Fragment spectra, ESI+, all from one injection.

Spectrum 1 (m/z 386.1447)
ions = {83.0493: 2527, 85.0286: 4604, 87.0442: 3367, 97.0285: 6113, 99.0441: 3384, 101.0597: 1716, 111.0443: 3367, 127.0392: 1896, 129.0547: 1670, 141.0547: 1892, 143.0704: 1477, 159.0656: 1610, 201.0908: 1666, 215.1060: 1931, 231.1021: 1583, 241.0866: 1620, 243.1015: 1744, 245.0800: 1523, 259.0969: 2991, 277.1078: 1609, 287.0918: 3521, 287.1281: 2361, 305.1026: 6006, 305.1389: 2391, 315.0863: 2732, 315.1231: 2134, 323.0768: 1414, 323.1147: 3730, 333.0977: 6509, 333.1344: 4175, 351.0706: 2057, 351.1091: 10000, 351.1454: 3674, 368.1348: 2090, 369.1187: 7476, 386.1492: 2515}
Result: Composition C17H24NO9+; not identified further. tR 143 s.
Peak formulas, by exact mass: 386.1492 C17H24NO9+ (precursor); 369.1187 C17H21O9+ loss of NH3; 368.1348 C17H22NO8+ loss of H2O; 333.0977 C17H17O7+ loss of 2 H2O + NH3; 323.0768 C15H15O8+ loss of C2H9NO; 315.0863 C17H15O6+ loss of H9NO3; 305.1026 C16H17O6+ loss of CH7NO3; 287.0918 C16H15O5+ loss of CH9NO4; 277.1078 C15H17O5+; 259.0969 C15H15O4+; 245.0800 C14H13O4+; 243.1015 C15H15O3+; 241.0866 C15H13O3+; 231.1021 C14H15O3+; 215.1060 C14H15O2+; 201.0908 C13H13O2+; 159.0656 C7H11O4+; 143.0704 C7H11O3+; 141.0547 C7H9O3+; 129.0547 C6H9O3+; 127.0392 C6H7O3+; 111.0443 C6H7O2+; 101.0597 C5H9O2+; 99.0441 C5H7O2+; 97.0285 C5H5O2+; 87.0442 C4H7O2+; 85.0286 C4H5O2+; 83.0493 C5H7O+

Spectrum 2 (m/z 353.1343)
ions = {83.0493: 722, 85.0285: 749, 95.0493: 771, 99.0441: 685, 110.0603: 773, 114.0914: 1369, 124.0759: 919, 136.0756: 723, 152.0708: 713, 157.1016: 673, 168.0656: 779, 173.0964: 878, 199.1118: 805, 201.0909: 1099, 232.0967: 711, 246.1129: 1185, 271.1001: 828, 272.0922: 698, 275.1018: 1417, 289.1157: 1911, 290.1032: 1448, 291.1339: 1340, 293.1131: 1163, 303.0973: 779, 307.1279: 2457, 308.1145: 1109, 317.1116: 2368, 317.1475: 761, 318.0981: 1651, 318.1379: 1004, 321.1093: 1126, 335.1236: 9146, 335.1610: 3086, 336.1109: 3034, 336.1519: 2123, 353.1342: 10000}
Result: Best ion formula, uncertain: C16H21N2O7+. tR 150 s.
Peak formulas, by exact mass: 353.1342 C16H21N2O7+ (precursor); 335.1236 C16H19N2O6+ loss of H2O; 321.1093 C15H17N2O6+ loss of CH4O; 318.0981 C16H16NO6+ loss of H2O + NH3; 303.0973 C15H15N2O5+ loss of CH6O2; 293.1131 C14H17N2O5+ loss of C2H4O2; 291.1339 C15H19N2O4+ loss of CH2O3; 290.1032 C15H16NO5+ loss of CH5NO2; 289.1157 C12H19NO7+•; 272.0922 C15H14NO4+ loss of CH7NO3; 246.1129 C14H16NO3+; 232.0967 C13H14NO3+; 201.0909 C13H13O2+; 199.1118 C14H15O+; 173.0964 C12H13O+; 168.0656 C8H10NO3+; 157.1016 C12H13+; 152.0708 C8H10NO2+; 136.0756 C8H10NO+; 124.0759 C7H10NO+; 114.0914 C6H12NO+; 110.0603 C6H8NO+; 99.0441 C5H7O2+; 95.0493 C6H7O+; 85.0285 C4H5O2+; 83.0493 C5H7O+

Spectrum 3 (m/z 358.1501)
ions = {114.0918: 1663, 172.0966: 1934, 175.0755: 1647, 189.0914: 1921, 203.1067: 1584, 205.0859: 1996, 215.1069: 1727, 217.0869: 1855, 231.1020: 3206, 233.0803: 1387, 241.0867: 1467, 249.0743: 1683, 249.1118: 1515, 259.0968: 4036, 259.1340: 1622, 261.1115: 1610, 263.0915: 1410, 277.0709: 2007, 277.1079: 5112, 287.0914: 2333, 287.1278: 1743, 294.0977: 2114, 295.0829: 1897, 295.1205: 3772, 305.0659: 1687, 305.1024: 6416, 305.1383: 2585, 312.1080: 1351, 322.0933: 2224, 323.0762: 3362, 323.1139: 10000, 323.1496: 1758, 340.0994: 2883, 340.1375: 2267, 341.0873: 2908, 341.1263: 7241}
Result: Composition C16H24NO8+; not identified further. tR 132 s.
Peak formulas, by exact mass: 312.1080 C14H18NO7+ loss of C2H6O; 305.1024 C16H17O6+ loss of 2 H2O + NH3; 294.0977 C14H16NO6+ loss of C2H8O2; 287.0914 C16H15O5+ loss of H9NO3; 277.1079 C15H17O5+ loss of CH7NO3; 277.0709 C14H13O6+ loss of C2H11NO2; 263.0915 C14H15O5+ loss of C2H9NO3; 261.1115 C15H17O4+ loss of CH7NO4; 259.0968 C15H15O4+ loss of CH9NO4; 249.1118 C14H17O4+; 241.0867 C15H13O3+; 233.0803 C13H13O4+; 231.1020 C14H15O3+; 217.0869 C13H13O3+; 215.1069 C14H15O2+; 205.0859 C12H13O3+; 203.1067 C13H15O2+; 189.0914 C12H13O2+; 175.0755 C11H11O2+; 172.0966 C8H14NO3+

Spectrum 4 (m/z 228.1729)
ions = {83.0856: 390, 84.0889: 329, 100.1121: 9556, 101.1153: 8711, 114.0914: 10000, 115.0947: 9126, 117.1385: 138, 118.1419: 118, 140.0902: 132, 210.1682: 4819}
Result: Low-mass fragments fit 100.1121 C6H14N+. tR 164 s.

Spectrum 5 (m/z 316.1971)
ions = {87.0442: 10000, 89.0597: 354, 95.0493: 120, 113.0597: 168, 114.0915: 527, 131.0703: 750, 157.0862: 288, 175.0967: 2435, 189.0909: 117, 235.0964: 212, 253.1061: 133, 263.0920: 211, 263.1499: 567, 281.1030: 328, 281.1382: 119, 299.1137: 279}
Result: Best ion formula, uncertain: C12H30NO8+. tR 162 s.
Peak formulas, by exact mass: 263.1499 C12H23O6+ loss of 2 H2O + NH3; 131.0703 C6H11O3+; 87.0442 C4H7O2+

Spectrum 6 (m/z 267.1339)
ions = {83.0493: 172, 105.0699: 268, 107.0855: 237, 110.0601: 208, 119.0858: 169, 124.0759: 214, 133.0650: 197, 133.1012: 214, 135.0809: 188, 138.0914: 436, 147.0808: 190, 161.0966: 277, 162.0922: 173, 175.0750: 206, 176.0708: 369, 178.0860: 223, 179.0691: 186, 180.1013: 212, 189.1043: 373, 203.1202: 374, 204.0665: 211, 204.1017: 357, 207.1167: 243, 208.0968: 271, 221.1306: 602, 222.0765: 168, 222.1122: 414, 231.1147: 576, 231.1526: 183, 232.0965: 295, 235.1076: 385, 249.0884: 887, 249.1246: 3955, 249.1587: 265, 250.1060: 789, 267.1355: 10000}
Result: Composition C13H19N2O4+; not identified further. tR 136 s.

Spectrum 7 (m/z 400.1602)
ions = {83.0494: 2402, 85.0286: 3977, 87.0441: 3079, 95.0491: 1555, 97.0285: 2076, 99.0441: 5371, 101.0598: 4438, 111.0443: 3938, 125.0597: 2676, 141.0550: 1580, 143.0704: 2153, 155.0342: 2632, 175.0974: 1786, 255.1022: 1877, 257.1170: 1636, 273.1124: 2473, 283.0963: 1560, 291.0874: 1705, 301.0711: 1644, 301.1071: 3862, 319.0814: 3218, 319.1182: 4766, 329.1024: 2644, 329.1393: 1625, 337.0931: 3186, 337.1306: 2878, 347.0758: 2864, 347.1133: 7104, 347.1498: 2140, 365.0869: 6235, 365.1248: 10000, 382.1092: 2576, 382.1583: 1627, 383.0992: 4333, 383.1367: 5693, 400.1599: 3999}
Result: Ion C18H26NO9+, likely [M+NH4]+ of C18H22O9; structure open. tR 143 s.
Peak formulas, by exact mass: 400.1599 C18H26NO9+ (precursor); 347.1133 C18H19O7+ loss of 2 H2O + NH3; 337.0931 C16H17O8+ loss of C2H9NO; 329.1024 C18H17O6+ loss of H9NO3; 319.1182 C17H19O6+ loss of CH7NO3; 319.0814 C16H15O7+ loss of C2H11NO2; 301.1071 C17H17O5+ loss of CH9NO4; 301.0711 C16H13O6+ loss of C2H13NO3; 291.0874 C15H15O6+; 283.0963 C17H15O4+; 273.1124 C16H17O4+; 257.1170 C16H17O3+; 255.1022 C16H15O3+; 175.0974 C8H15O4+; 155.0342 C7H7O4+; 143.0704 C7H11O3+; 141.0550 C7H9O3+; 125.0597 C7H9O2+; 111.0443 C6H7O2+; 101.0598 C5H9O2+; 99.0441 C5H7O2+; 97.0285 C5H5O2+; 95.0491 C6H7O+; 87.0441 C4H7O2+; 85.0286 C4H5O2+; 83.0494 C5H7O+

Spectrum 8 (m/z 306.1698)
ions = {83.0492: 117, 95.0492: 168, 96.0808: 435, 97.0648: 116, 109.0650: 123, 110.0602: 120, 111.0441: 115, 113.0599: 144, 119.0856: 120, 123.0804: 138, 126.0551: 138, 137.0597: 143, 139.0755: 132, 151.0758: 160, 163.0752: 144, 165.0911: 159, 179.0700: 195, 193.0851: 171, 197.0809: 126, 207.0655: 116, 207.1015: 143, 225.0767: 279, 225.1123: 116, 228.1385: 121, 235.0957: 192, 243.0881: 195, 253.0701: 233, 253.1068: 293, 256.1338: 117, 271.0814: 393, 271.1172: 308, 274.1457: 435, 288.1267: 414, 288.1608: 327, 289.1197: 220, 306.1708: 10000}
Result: Ion C17H24NO4+, likely [M+H]+ of C17H23NO4; structure open. A better scan would help confirm this. tR 139 s.
Peak formulas, by exact mass: 306.1708 C17H24NO4+ (precursor); 256.1338 C16H18NO2+ loss of CH6O2; 235.0957 C13H15O4+ loss of C4H9N; 228.1385 C15H18NO+ loss of C2H6O3; 225.1123 C12H17O4+ loss of C5H7N; 207.1015 C12H15O3+ loss of C5H9NO; 207.0655 C11H11O4+ loss of C6H13N; 197.0809 C10H13O4+; 193.0851 C11H13O3+; 179.0700 C10H11O3+; 165.0911 C10H13O2+; 163.0752 C10H11O2+; 151.0758 C9H11O2+; 139.0755 C8H11O2+; 137.0597 C8H9O2+; 126.0551 C6H8NO2+; 123.0804 C8H11O+; 119.0856 C9H11+; 113.0599 C6H9O2+; 111.0441 C6H7O2+; 110.0602 C6H8NO+; 109.0650 C7H9O+; 97.0648 C6H9O+; 96.0808 C6H10N+; 95.0492 C6H7O+; 83.0492 C5H7O+

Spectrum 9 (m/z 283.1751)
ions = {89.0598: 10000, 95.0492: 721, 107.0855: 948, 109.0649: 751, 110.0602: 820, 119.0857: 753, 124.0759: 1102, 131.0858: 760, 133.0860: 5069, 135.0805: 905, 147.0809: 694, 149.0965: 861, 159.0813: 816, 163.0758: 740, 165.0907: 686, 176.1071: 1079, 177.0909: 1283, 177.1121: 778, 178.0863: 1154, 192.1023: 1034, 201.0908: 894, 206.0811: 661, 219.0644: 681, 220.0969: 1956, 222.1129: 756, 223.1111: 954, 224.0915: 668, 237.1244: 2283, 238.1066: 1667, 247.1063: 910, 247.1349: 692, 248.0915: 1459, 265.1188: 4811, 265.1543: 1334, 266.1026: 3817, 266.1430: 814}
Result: Low-mass fragments fit 133.0860 C6H13O3+, 124.0759 C7H10NO+, 110.0602 C6H8NO+, 89.0598 C4H9O2+. tR 145 s.

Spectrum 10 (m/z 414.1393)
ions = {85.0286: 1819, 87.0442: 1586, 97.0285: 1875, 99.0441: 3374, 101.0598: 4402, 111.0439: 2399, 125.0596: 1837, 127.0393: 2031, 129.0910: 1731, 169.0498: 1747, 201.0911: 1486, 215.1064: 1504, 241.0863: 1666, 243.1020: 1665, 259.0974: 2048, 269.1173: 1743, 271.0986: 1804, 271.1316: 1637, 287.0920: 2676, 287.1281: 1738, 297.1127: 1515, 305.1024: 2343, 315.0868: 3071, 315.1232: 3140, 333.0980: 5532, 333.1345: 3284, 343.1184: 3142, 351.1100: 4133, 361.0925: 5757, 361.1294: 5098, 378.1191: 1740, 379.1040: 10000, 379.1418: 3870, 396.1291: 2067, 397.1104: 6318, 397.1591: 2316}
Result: Composition C18H24NO10+; not identified further. tR 139 s.
Peak formulas, by exact mass: 396.1291 C18H22NO9+ loss of H2O; 378.1191 C18H20NO8+ loss of 2 H2O; 361.0925 C18H17O8+ loss of 2 H2O + NH3; 333.0980 C17H17O7+ loss of CH7NO3; 315.0868 C17H15O6+ loss of CH9NO4; 305.1024 C16H17O6+; 287.1281 C17H19O4+; 287.0920 C16H15O5+; 269.1173 C17H17O3+; 259.0974 C15H15O4+; 243.1020 C15H15O3+; 241.0863 C15H13O3+; 215.1064 C14H15O2+; 201.0911 C13H13O2+; 169.0498 C8H9O4+; 129.0910 C7H13O2+; 127.0393 C6H7O3+; 125.0596 C7H9O2+; 111.0439 C6H7O2+; 101.0598 C5H9O2+; 99.0441 C5H7O2+; 97.0285 C5H5O2+; 87.0442 C4H7O2+; 85.0286 C4H5O2+

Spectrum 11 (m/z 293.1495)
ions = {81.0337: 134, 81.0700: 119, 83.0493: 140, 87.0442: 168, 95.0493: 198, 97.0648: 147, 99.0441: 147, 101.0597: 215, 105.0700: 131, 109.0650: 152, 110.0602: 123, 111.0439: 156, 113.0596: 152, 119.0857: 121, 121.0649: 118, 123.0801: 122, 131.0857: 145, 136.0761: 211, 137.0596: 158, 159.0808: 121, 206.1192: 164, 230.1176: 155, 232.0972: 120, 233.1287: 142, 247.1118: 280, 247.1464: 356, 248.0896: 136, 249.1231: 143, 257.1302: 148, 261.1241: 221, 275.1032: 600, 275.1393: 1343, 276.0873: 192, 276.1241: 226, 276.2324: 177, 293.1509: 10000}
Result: Ion C15H21N2O4+, likely [M+H]+ of C15H20N2O4; structure open. tR 138 s.
Peak formulas, by exact mass: 293.1509 C15H21N2O4+ (precursor); 276.1241 C15H18NO4+ loss of NH3; 275.1393 C15H19N2O3+ loss of H2O; 261.1241 C14H17N2O3+ loss of CH4O; 249.1231 C13H17N2O3+ loss of C2H4O; 233.1287 C13H17N2O2+ loss of C2H4O2; 232.0972 C13H14NO3+ loss of C2H7NO; 230.1176 C14H16NO2+ loss of CH5NO2; 159.0808 C11H11O+; 137.0596 C8H9O2+; 136.0761 C8H10NO+; 131.0857 C10H11+; 123.0801 C8H11O+; 121.0649 C8H9O+; 119.0857 C9H11+; 113.0596 C6H9O2+; 111.0439 C6H7O2+; 110.0602 C6H8NO+; 109.0650 C7H9O+; 105.0700 C8H9+; 101.0597 C5H9O2+; 99.0441 C5H7O2+; 97.0648 C6H9O+; 95.0493 C6H7O+; 87.0442 C4H7O2+; 83.0493 C5H7O+; 81.0700 C6H9+; 81.0337 C5H5O+

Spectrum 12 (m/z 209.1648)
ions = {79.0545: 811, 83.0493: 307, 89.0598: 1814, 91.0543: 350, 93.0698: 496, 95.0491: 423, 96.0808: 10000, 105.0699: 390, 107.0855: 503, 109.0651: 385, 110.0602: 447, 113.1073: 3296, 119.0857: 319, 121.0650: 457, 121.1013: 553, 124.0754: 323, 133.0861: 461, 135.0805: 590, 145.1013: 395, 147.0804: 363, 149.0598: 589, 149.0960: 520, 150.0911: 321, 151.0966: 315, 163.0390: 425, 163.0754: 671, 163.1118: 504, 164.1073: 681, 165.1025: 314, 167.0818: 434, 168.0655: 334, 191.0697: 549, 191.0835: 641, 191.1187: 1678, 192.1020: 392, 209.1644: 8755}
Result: Best ion formula, uncertain: C12H21N2O+. A better scan would help confirm this. tR 138 s.
Peak formulas, by exact mass: 209.1644 C12H21N2O+ (precursor); 164.1073 C10H14NO+ loss of C2H7N; 163.1118 C11H15O+ loss of CH6N2; 149.0960 C10H13O+ loss of C2H8N2; 135.0805 C9H11O+ loss of C3H10N2; 121.1013 C9H13+ loss of C3H8N2O; 121.0650 C8H9O+ loss of C4H12N2; 113.1073 C6H13N2+ loss of C6H8O; 110.0602 C6H8NO+ loss of C6H13N; 107.0855 C8H11+; 96.0808 C6H10N+; 95.0491 C6H7O+; 93.0698 C7H9+; 79.0545 C6H7+

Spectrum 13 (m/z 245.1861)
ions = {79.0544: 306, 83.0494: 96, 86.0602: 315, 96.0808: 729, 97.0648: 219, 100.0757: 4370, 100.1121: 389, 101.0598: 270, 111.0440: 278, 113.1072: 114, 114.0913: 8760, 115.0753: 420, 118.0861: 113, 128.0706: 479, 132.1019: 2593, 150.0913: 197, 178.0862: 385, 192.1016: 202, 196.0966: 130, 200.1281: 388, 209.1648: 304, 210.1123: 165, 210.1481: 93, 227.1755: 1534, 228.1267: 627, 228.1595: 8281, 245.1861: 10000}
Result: [M+H]+ of C12H24N2O3; a weak lead is N-(6-aminohexanoyl)-6-aminohexanoic acid, NCCCCCC(=O)NCCCCCC(=O)O or something close to it. tR 140 s.
Peak formulas, by exact mass: 245.1861 C12H25N2O3+ (precursor); 228.1595 C12H22NO3+ loss of NH3; 227.1755 C12H23N2O2+ loss of H2O; 200.1281 C10H18NO3+ loss of C2H7N; 132.1019 C6H14NO2+; 128.0706 C6H10NO2+; 115.0753 C6H11O2+; 114.0913 C6H12NO+; 100.1121 C6H14N+; 100.0757 C5H10NO+; 96.0808 C6H10N+
Ranked candidates for C12H24N2O3 [M+H]+: N-(6-aminohexanoyl)-6-aminohexanoic acid, NCCCCCC(=O)NCCCCCC(=O)O, p=0.37; other, p=0.63

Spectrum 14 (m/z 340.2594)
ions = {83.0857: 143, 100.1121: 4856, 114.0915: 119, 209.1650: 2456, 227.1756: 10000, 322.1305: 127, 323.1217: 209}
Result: Best ion formula, uncertain: C18H34N3O3+. tR 166 s.
Peak formulas, by exact mass: 227.1756 C12H23N2O2+; 209.1650 C12H21N2O+; 100.1121 C6H14N+
Ranked candidates for C18H33N3O3 [M+H]+: O=C1CCCCCNC(=O)CCCCC(=O)NCCCCCCN1 (in silico), p=0.11; O=C1CCCCCNC(=O)CCCCCNC(=O)CCCCCN1, p=0.09; other, p=0.80

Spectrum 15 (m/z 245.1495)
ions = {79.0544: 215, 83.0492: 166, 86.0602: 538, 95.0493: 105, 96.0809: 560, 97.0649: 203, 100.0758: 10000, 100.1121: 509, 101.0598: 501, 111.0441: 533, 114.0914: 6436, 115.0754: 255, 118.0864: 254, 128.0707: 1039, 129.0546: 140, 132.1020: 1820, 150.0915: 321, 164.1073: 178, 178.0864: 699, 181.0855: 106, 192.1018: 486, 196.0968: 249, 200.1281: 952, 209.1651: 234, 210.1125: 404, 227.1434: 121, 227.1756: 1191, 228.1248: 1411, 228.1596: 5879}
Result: Ion C11H21N2O4+, likely [M+H]+ of C11H20N2O4; structure open. tR 141 s.
Peak formulas, by exact mass: 210.1125 C11H16NO3+ loss of H2O + NH3; 200.1281 C10H18NO3+ loss of CH3NO; 192.1018 C11H14NO2+ loss of 2 H2O + NH3; 178.0864 C10H12NO2+ loss of CH9NO2; 132.1020 C6H14NO2+; 128.0707 C6H10NO2+; 114.0914 C6H12NO+; 111.0441 C6H7O2+; 101.0598 C5H9O2+; 100.1121 C6H14N+; 100.0758 C5H10NO+; 96.0809 C6H10N+; 86.0602 C4H8NO+

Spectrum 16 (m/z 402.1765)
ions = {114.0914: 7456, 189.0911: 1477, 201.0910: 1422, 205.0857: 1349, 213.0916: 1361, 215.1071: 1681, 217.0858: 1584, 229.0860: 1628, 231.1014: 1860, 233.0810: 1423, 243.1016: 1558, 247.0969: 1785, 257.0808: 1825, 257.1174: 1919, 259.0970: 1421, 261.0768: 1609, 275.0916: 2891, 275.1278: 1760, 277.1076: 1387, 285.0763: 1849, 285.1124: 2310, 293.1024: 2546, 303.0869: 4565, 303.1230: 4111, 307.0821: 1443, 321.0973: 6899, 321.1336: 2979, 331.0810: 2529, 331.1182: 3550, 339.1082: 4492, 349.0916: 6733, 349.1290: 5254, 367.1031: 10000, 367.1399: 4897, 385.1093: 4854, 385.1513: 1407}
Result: Composition C18H28NO9+; not identified further. tR 159 s.
Peak formulas, by exact mass: 367.1399 C18H23O8+ loss of H2O + NH3; 349.1290 C18H21O7+ loss of 2 H2O + NH3; 339.1082 C16H19O8+ loss of C2H9NO; 331.1182 C18H19O6+ loss of H9NO3; 321.1336 C17H21O6+ loss of CH7NO3; 321.0973 C16H17O7+ loss of C2H11NO2; 307.0821 C15H15O7+ loss of C3H13NO2; 303.1230 C17H19O5+ loss of CH9NO4; 303.0869 C16H15O6+ loss of C2H13NO3; 293.1024 C15H17O6+; 285.1124 C17H17O4+; 285.0763 C16H13O5+; 277.1076 C15H17O5+; 275.1278 C16H19O4+; 275.0916 C15H15O5+; 259.0970 C15H15O4+; 257.1174 C16H17O3+; 257.0808 C15H13O4+; 243.1016 C15H15O3+; 217.0858 C13H13O3+; 215.1071 C14H15O2+; 213.0916 C14H13O2+; 205.0857 C12H13O3+; 201.0910 C13H13O2+; 189.0911 C12H13O2+

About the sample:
Source given for the study: environmental samples
Instrument: Q Exactive
Preparation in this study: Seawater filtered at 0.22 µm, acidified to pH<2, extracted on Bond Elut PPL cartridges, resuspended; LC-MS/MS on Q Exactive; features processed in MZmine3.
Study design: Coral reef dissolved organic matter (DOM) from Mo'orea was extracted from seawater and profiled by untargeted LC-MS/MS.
Setting: coral reef, Mo'orea
Material: seawater DOM (PPL extract)
Method: Q Exactive LC-MS/MS, PPL extract
Project: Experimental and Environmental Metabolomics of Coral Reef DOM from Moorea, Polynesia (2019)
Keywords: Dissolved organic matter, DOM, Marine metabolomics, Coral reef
